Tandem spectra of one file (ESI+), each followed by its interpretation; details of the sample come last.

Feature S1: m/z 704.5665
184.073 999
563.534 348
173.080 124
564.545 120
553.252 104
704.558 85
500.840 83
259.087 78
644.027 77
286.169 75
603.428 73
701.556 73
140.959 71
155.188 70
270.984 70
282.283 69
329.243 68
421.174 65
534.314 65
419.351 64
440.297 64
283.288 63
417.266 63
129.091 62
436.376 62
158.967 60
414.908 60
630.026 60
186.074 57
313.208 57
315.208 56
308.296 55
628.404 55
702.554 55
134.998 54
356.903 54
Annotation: C39H79NO7P+; most likely C39H78NO7P as [M+H]+. No structure assigned. This scan alone may not settle the call. Estimated probability 0.88. RT = 12.1 min.
Fragment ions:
- 436.376 = C27H50NO3+
- 329.243 = C22H33O2+
- 308.296 = C20H38NO+
- 186.074 = C8H12NO4+
- 173.080 = C8H13O4+
- 140.959 = CH2O6P+
- 129.091 = C7H13O2+

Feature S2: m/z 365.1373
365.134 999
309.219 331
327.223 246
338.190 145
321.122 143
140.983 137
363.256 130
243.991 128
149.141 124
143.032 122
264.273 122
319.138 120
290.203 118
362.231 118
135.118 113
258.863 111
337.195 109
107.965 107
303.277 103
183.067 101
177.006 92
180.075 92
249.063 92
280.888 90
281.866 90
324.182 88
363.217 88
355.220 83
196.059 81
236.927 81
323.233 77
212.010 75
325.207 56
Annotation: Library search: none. No confident formula. Fragments with one fitting formula: 149.141 C5H17N4O+, 135.118 C10H15+. RT = 12.1 min

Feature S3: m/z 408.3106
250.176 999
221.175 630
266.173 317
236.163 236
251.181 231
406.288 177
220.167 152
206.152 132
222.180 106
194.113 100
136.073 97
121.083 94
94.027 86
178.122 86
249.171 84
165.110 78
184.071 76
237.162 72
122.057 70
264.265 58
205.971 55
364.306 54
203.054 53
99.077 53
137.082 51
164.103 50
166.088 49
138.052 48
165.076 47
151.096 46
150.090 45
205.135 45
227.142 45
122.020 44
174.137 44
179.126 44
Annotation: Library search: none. No confident formula. RT = 12.3 min

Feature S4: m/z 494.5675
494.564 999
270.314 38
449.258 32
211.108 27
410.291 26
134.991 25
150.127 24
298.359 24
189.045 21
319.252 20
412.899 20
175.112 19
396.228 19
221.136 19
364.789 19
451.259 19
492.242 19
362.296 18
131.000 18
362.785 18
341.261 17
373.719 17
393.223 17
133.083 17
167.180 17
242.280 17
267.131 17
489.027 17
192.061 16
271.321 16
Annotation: Best ion formula, uncertain: C34H72N+. RT = 12.4 min

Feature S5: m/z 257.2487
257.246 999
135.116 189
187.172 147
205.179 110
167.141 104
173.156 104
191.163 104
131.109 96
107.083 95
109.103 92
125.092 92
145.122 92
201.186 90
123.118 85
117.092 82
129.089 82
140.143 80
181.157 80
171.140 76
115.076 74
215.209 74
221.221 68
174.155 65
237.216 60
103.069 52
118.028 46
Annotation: Best ion formula, uncertain: C16H33O2+. RT = 12.4 min

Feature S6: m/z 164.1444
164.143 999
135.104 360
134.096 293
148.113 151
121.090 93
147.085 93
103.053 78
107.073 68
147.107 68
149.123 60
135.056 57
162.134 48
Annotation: C11H18N+; most likely C11H17N as [M+H]+. No structure assigned. Estimated probability 0.76. RT = 12.4 min.
Fragment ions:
- 164.143 = C11H18N+ precursor
- 148.113 = C10H14N+ loss of CH4
- 134.096 = C9H12N+ loss of C2H6

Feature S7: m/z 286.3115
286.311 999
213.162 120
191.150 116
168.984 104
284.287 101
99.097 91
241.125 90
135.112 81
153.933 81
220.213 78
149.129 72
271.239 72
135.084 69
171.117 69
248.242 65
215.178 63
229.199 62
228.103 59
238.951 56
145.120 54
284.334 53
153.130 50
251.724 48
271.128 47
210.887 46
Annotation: Best ion formula, uncertain: C18H40NO+. This scan alone may not settle the call. RT = 12.6 min

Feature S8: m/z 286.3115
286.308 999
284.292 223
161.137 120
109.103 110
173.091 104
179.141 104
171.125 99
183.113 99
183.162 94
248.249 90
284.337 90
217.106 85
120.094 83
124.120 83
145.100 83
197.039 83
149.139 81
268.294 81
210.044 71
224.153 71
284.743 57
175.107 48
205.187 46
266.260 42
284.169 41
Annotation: Best ion formula, uncertain: C18H40NO+. RT = 12.6 min

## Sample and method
Source: Actinomyces bovis
Mass spectrometer: maXis
Material: biofilm extract
Study: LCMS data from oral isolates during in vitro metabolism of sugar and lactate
Tags: oral bacteria
Repository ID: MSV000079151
